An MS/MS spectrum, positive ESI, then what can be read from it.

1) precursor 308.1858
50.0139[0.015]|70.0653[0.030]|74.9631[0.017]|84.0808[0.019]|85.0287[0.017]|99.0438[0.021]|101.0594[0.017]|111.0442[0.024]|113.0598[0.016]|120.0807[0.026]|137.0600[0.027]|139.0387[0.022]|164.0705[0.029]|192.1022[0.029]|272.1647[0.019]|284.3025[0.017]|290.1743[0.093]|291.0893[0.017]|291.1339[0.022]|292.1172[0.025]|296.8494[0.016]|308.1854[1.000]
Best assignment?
Best ion formula, uncertain: C17H26NO4+. Estimated probability 0.83. RT = 39 s.
Peak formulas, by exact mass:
  70.0653 C4H8N+
  84.0808 C5H10N+
  85.0287 C4H5O2+
  99.0438 C5H7O2+
  101.0594 C5H9O2+
  111.0442 C6H7O2+
  113.0598 C6H9O2+
  120.0807 C8H10N+
  137.0600 C8H9O2+
  139.0387 C7H7O3+
  164.0705 C9H10NO2+
  192.1022 C11H14NO2+
  272.1647 C17H22NO2+
  290.1743 C17H24NO3+
  308.1854 C17H26NO4+ precursor

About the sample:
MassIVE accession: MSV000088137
